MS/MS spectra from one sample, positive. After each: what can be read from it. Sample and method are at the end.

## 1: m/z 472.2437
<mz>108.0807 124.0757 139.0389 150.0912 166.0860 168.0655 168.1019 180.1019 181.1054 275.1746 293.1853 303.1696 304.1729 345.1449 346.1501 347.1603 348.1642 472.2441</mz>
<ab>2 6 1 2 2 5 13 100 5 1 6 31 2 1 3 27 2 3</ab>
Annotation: Formula candidates: C25H34N3O6+ (90% of fragment height). Retention time: 3.8 min.

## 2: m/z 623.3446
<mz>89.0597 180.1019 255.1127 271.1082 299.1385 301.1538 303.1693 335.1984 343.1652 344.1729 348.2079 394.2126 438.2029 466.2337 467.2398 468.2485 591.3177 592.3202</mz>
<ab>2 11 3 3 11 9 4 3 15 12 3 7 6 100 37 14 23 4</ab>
<label>"" "C10H14NO2+" "" "" "C17H19N2O3+" "C17H21N2O3+" "" "" "C19H23N2O4+" "C19H24N2O4+•" "" "C23H28N3O3+" "C24H28N3O5+" "C26H32N3O5+" "" "C26H34N3O5+" "C33H43N4O6+ (loss of CH4O)" ""</label>
Annotation: Ion formula probably C34H47N4O7+. Retention time: 3.8 min.

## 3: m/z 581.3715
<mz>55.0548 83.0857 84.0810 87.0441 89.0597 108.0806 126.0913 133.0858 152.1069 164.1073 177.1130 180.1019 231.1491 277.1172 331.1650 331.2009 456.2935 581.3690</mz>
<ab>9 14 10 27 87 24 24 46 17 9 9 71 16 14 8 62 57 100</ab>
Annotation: Small ions: 164.1073 C10H14NO+, 108.0806 C7H10N+, 89.0597 C4H9O2+, 87.0441 C4H7O2+, 84.0810 C5H10N+, 83.0857 C6H11+, 55.0548 C4H7+. Commonly read as 89.0597 (polyethylene glycol unit), though other structures fit. Retention time: 3.9 min.

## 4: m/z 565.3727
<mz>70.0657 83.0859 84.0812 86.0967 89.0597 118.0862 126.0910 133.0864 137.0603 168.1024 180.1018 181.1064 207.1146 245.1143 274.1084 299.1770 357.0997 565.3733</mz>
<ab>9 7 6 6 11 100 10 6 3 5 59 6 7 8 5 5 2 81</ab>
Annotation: Small ions: 133.0864 C6H13O3+, 118.0862 C5H12NO2+, 89.0597 C4H9O2+, 86.0967 C5H12N+, 84.0812 C5H10N+, 83.0859 C6H11+, 70.0657 C4H8N+. Retention time: 4.0 min.

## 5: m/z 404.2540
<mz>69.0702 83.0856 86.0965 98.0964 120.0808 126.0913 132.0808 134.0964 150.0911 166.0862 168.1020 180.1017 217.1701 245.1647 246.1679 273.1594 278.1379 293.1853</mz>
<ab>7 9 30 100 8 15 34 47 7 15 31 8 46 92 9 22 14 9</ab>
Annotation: Formula candidates: C22H34N3O4+ (94% of fragment height). Small ions: 134.0964 C9H12N+, 132.0808 C9H10N+, 120.0808 C8H10N+, 98.0964 C6H12N+, 86.0965 C5H12N+, 83.0856 C6H11+, 69.0702 C5H9+. Commonly read as 86.0965 (leucine or isoleucine immonium), though other structures fit. Retention time: 4.0 min.

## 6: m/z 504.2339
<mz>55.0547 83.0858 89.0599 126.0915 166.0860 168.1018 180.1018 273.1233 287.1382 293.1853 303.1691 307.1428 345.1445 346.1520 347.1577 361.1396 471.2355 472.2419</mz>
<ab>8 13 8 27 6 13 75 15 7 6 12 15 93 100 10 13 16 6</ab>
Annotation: Small ions: 126.0915 C7H12NO+, 89.0599 C4H9O2+, 83.0858 C6H11+, 55.0547 C4H7+. Retention time: 4.0 min.

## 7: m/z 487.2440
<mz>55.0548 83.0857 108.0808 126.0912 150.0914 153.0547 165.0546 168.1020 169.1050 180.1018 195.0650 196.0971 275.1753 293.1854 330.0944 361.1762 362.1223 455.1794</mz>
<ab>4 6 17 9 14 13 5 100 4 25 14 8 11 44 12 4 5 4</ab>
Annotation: Formula candidates: C26H35N2O7+ (89% of fragment height). Small ions: 153.0547 C8H9O3+, 108.0808 C7H10N+, 83.0857 C6H11+. Retention time: 4.0 min.

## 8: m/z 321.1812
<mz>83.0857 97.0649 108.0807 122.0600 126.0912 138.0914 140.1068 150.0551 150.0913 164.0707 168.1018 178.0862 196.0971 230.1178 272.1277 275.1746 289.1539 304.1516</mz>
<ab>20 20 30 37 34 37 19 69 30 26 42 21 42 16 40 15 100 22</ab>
<label>"C6H11+" "C6H9O+" "C7H10N+" "C7H8NO+" "C7H12NO+" "C8H12NO+" "C8H14NO+" "C8H8NO2+" "C9H12NO+" "C9H10NO2+" "C9H14NO2+" "C10H12NO2+" "C10H14NO3+" "C14H16NO2+ (loss of C3H9NO2)" "C16H18NO3+ (loss of CH7NO)" "C16H23N2O2+ (loss of CH2O2)" "C16H21N2O3+ (loss of CH4O)" ""</label>
Annotation: Ion formula probably C17H25N2O4+. This spectrum alone may not be enough to confirm it. Retention time: 4.0 min.

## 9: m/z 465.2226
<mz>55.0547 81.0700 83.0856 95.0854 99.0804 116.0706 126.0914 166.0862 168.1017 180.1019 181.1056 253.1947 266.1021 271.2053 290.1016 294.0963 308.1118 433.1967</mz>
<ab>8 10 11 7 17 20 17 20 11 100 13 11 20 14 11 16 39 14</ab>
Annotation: Formula candidates: C23H33N2O8+ (95% of fragment height). Losses from the precursor: CH4O to 433.1967. Small ions: 116.0706 C5H10NO2+, 95.0854 C7H11+, 83.0856 C6H11+, 81.0700 C6H9+, 55.0547 C4H7+. Retention time: 4.0 min.

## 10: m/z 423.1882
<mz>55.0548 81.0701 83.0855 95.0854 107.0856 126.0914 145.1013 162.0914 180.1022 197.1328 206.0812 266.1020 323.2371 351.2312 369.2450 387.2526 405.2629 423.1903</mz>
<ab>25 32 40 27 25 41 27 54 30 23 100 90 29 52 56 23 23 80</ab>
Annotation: Small ions: 145.1013 C11H13+, 126.0914 C7H12NO+, 107.0856 C8H11+, 95.0854 C7H11+, 83.0855 C6H11+, 81.0701 C6H9+, 55.0548 C4H7+. Retention time: 4.0 min.

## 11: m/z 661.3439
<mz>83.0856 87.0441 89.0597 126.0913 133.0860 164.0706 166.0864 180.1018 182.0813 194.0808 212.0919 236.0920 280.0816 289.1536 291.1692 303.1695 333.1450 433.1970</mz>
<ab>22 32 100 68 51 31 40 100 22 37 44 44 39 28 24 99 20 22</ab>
<label>"C6H11+" "C4H7O2+" "C4H9O2+" "C7H12NO+" "C6H13O3+" "C9H10NO2+" "C9H12NO2+" "C10H14NO2+" "C9H12NO3+" "C10H12NO3+" "C10H14NO4+" "C12H14NO4+" "C13H14NO6+" "C16H21N2O3+" "C16H23N2O3+" "C17H23N2O3+" "C17H21N2O5+" "C22H29N2O7+"</label>
Annotation: Ion formula probably C33H49N4O10+. Retention time: 4.0 min.

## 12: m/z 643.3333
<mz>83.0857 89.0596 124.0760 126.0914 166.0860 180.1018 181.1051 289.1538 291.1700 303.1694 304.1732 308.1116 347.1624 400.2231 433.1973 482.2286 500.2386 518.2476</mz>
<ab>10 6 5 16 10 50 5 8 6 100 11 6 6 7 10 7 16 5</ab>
<label>"C6H11+" "" "C7H10NO+" "C7H12NO+" "C9H12NO2+" "C10H14NO2+" "" "C16H21N2O3+" "C16H23N2O3+" "C17H23N2O3+" "" "" "" "C22H30N3O4+" "C22H29N2O7+" "C26H32N3O6+" "C26H34N3O7+" "C26H36N3O8+"</label>
Annotation: Likely formula C33H46N4O9 ([M+H]+, ion C33H47N4O9+). This scan alone may not settle the call. Retention time: 4.1 min.

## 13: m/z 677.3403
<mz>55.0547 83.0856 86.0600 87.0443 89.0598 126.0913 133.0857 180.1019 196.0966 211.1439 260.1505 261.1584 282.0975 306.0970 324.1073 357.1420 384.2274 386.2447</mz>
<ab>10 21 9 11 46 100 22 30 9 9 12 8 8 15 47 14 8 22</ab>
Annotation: Small ions: 89.0598 C4H9O2+, 87.0443 C4H7O2+, 86.0600 C4H8NO+, 83.0856 C6H11+, 55.0547 C4H7+. Commonly read as 89.0598 (polyethylene glycol unit), though other structures fit. Retention time: 4.1 min.

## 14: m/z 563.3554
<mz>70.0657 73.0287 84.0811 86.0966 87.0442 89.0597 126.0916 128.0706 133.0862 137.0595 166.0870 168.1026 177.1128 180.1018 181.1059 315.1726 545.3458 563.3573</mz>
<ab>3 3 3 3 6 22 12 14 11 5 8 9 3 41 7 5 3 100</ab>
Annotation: Small ions: 168.1026 C9H14NO2+, 166.0870 C9H12NO2+, 133.0862 C6H13O3+, 126.0916 C7H12NO+, 89.0597 C4H9O2+, 87.0442 C4H7O2+, 86.0966 C5H12N+, 84.0811 C5H10N+, 73.0287 C3H5O2+, 70.0657 C4H8N+. Commonly read as 133.0862 (polyethylene glycol unit), 89.0597 (polyethylene glycol unit), though other structures fit. Retention time: 4.1 min.

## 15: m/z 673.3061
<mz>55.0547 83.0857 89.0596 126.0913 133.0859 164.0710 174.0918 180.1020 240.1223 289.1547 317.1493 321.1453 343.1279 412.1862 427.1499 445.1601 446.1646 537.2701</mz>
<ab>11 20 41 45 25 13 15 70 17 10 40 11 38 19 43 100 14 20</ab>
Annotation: Small ions: 89.0596 C4H9O2+, 83.0857 C6H11+, 55.0547 C4H7+. Commonly read as 89.0596 (polyethylene glycol unit), though other structures fit. Retention time: 4.1 min.

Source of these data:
Source: Homo sapiens
MS platform: Q Exactive
Run details: material: stool; treatment: stored dry (no buffer); method: C18 RP UHPLC positive, Q Exactive
Data set: Neurogerm Core buffer-stored samples.
